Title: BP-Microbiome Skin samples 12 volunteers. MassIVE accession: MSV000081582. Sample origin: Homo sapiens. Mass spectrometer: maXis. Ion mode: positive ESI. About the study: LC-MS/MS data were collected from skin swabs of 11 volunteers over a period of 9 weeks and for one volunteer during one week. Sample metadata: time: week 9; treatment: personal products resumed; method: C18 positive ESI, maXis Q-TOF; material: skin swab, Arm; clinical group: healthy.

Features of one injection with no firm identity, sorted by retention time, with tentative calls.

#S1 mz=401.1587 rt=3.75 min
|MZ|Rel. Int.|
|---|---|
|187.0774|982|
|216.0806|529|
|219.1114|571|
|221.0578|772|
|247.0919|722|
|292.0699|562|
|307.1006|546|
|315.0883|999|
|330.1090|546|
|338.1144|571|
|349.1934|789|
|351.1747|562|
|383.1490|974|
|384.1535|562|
Tentative composition C22H25O7+. A better scan would help confirm this. Some main peaks are unassigned, so the spectrum may be mixed.

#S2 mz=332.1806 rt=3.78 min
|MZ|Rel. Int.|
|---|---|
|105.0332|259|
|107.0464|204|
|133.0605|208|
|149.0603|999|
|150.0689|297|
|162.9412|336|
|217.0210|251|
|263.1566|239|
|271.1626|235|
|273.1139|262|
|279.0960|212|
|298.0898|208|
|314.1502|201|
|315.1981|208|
Formula: undetermined. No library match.

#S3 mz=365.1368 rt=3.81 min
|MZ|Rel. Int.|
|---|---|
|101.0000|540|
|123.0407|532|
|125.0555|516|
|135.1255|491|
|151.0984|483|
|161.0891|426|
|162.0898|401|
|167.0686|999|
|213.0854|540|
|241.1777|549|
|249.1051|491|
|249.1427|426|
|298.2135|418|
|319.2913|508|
Tentative composition C20H22NaO5+. This ion alone may not settle the call. Some main peaks are unassigned, so the spectrum may be mixed.

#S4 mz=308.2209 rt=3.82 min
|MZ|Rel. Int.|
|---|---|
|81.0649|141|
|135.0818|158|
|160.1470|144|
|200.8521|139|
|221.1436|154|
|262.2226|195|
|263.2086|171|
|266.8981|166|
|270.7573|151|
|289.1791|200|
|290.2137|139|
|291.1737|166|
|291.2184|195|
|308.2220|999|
Tentative composition C18H30NO3+. A better scan would help confirm this. Some main peaks are unassigned, so the spectrum may be mixed.

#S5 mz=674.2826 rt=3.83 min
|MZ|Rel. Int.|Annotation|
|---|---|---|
|123.0408|323||
|179.0677|370||
|181.0488|999|C9H9O4+|
|220.1485|347||
|231.1308|341||
|235.1375|335||
|267.1028|476|C17H15O3+|
|279.1662|347||
|325.0881|640||
|343.1032|494|C15H19O9+|
|343.1557|341|C20H23O5+|
|360.1650|317|C16H26NO8+|
|539.2610|329|C31H39O8+|
|623.3123|423||
Tentative composition C34H44NO13+. A better scan would help confirm this. Confidence 0.80.

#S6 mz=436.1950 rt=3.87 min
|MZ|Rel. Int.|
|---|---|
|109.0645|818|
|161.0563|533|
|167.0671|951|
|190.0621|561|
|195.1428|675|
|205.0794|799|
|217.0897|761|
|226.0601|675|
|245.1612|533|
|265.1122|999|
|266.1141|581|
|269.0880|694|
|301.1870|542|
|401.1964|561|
Tentative composition C22H30NO8+. A better scan would help confirm this.

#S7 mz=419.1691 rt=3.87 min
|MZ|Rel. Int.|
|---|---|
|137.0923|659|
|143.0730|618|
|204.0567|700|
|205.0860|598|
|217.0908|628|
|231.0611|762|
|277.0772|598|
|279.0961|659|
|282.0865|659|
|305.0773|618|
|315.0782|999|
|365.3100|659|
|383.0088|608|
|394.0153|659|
The ion is C22H27O8+. A better scan would help confirm this. Some main peaks are unassigned, so the spectrum may be mixed.

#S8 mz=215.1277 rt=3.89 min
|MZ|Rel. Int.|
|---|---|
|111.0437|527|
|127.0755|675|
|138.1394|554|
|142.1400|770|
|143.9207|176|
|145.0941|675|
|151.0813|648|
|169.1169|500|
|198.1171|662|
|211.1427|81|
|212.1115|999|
The ion is C11H19O4+. A better scan would help confirm this. Some main peaks are unassigned, so the spectrum may be mixed.

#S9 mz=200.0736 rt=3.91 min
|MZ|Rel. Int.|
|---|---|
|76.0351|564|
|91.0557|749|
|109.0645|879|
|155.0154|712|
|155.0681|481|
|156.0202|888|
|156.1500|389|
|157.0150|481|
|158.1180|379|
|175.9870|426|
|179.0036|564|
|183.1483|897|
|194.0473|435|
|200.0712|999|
Precursor loses C2H7N to 155.0154. Formula: undetermined. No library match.

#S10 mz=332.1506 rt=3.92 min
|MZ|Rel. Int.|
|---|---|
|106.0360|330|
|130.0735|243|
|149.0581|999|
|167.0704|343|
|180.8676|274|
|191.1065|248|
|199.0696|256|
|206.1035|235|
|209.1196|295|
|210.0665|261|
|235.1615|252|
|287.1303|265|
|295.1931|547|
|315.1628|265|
Tentative composition C18H22NO5+. Some main peaks are unassigned, so the spectrum may be mixed.

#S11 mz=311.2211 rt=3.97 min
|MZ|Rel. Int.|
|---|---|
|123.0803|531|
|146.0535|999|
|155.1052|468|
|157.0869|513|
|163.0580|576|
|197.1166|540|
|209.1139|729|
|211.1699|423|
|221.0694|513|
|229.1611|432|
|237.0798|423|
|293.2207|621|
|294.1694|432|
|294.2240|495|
Tentative composition C18H31O4+. A better scan would help confirm this. Some main peaks are unassigned, so the spectrum may be mixed.

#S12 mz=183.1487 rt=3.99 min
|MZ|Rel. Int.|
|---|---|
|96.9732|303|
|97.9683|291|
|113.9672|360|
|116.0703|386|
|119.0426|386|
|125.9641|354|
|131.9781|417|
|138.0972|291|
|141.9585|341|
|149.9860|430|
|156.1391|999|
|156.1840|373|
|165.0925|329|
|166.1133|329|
Fragments with one fitting formula: 156.1391 C9H18NO+. Formula: undetermined. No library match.

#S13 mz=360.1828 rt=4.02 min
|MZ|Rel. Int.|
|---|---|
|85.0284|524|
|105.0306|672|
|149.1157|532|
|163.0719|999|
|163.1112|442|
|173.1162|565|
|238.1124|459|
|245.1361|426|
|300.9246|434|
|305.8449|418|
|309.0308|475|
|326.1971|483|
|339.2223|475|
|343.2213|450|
Fragments with one fitting formula: 149.1157 C7H17O3+, 85.0284 C4H5O2+. Formula: undetermined. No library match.

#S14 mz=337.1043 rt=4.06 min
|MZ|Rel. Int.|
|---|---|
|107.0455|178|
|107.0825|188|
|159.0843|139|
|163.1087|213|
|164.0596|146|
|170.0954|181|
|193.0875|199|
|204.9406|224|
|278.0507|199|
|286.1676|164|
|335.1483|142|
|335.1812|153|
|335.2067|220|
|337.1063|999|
Tentative composition C18H18NaO5+. This ion alone may not settle the call.

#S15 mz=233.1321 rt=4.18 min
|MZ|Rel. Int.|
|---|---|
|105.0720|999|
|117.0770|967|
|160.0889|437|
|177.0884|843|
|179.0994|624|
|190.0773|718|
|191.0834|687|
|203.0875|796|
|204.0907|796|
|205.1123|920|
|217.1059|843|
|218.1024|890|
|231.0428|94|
Precursor loses C3H6 to 191.0834, 3 H2O to 179.0994. Ranked ion formulas (unconfirmed): C10H21N2O2S+ (score 0.15, explains 50%). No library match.

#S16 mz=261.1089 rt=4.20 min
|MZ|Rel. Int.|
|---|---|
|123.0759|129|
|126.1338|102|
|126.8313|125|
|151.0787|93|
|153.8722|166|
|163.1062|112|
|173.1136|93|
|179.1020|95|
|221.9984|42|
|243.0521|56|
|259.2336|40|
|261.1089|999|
Tentative composition C13H18NaO4+. A better scan would help confirm this.

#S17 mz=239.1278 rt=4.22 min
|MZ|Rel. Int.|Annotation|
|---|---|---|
|75.0468|82||
|91.0506|88||
|99.0812|65|C6H11O+|
|105.0325|703|C7H5O+|
|106.0360|151||
|117.0426|78||
|117.0896|476|C6H13O2+|
|123.0461|65||
|163.0748|999|C10H11O2+|
|163.1088|66||
|164.0803|135||
|165.0798|77||
|169.1763|70||
|187.0881|89||
Likely formula C13H18O4 ([M+H]+, ion C13H19O4+). A better scan would help confirm this. Confidence 0.87.
Chance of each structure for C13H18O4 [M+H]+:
37% 1-(2-hydroxypropoxy)propan-2-yl benzoate, CC(O)COCC(C)OC(=O)c1ccccc1
8% 1-(1-hydroxypropan-2-yloxy)propan-2-yl benzoate, CC(CO)OCC(C)OC(=O)c1ccccc1
55% other

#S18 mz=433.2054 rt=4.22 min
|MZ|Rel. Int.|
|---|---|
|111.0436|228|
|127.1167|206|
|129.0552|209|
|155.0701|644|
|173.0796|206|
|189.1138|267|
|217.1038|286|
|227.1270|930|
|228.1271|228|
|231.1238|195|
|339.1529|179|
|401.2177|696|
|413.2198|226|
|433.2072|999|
The ion is C20H33O10+. A better scan would help confirm this.

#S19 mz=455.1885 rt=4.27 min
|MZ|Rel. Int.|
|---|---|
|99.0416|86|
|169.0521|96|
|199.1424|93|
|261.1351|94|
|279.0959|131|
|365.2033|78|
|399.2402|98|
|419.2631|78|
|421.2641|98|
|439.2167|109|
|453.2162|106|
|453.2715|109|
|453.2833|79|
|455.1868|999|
The ion is C20H32NaO10+. This ion alone may not settle the call.

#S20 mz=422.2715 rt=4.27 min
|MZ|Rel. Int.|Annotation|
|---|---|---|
|99.0436|222|C5H7O2+|
|109.1018|233|C8H13+|
|123.1156|215|C9H15+|
|125.0947|364|C8H13O+|
|189.1099|342|C10H15F2O+|
|217.1427|498|C11H21O4+|
|227.1251|251|C13H17F2O+|
|228.1399|222||
|246.1401|219||
|279.1258|208||
|285.1611|371||
|387.2377|999||
|387.3012|244||
|388.2338|484||
Tentative composition C21H38F2NO5+. A better scan would help confirm this. Confidence 0.72.

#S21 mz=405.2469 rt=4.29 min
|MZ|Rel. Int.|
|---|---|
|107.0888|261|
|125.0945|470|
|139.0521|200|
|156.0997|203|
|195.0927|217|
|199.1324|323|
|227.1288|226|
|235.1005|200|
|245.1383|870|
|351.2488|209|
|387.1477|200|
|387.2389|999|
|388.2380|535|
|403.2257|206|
Tentative composition C21H35F2O5+. A better scan would help confirm this.

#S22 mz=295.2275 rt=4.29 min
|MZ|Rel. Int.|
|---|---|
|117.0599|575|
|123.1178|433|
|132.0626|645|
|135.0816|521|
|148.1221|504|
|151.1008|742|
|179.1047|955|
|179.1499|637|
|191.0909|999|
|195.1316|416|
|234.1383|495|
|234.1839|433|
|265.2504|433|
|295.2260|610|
Tentative composition C18H31O3+. Some main peaks are unassigned, so the spectrum may be mixed.

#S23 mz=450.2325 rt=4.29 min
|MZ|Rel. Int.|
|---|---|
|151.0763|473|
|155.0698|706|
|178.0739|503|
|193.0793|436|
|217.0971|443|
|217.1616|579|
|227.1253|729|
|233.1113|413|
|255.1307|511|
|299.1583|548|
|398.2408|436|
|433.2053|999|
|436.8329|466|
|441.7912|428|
The ion is C20H36NO10+. A better scan would help confirm this. Some main peaks are unassigned, so the spectrum may be mixed.

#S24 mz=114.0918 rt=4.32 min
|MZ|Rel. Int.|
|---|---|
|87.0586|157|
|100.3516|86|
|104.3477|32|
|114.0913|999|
Tentative composition C6H12NO+. A better scan would help confirm this.

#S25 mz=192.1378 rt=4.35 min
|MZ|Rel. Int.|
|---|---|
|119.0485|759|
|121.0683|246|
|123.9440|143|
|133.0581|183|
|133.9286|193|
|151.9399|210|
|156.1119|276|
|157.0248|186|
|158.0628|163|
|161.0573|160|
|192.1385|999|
Tentative composition C12H18NO+.

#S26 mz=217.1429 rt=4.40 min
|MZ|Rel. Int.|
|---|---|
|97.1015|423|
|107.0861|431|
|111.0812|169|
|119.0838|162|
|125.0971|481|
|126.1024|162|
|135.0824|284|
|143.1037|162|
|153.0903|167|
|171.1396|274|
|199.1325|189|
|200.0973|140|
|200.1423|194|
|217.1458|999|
Precursor loses H2O to 199.1325. Ranked ion formulas (unconfirmed): C11H21O4+ (score 0.88, explains 50%). The first would be C11H20O4 as [M+H]+. Assuming C11H21O4+: main product ions: 199.1325 C11H19O3+, 153.0903 C9H13O2+, 125.0971 C8H13O+, 111.0812 C7H11O+, 107.0861 C8H11+, 97.1015 C7H13+. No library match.

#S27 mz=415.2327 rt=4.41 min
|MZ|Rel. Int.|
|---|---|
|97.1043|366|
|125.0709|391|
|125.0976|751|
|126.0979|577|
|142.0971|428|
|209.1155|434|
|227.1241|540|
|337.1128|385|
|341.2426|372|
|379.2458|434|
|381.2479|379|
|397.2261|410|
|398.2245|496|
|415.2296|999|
The ion is C21H35O8+. Possibly formed in the source. Some main peaks are unassigned, so the spectrum may be mixed.

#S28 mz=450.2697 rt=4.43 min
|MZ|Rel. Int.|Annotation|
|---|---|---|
|137.0992|227||
|151.0860|173||
|189.1110|483|C9H17O4+|
|227.1268|942|C12H19O4+|
|228.1301|391||
|241.1467|167||
|245.1400|999|C12H21O5+|
|246.1417|313||
|297.1775|157||
|386.1859|173||
|397.2180|173|C21H33O7+|
|415.2332|956|C21H35O8+|
|416.2434|343||
|422.2072|167||
Tentative composition C21H40NO9+.

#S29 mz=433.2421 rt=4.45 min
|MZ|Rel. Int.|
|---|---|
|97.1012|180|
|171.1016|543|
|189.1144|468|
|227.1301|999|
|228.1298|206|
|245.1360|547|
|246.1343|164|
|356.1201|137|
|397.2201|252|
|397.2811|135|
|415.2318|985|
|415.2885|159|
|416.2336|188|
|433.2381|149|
The ion is C21H37O9+. A better scan would help confirm this.
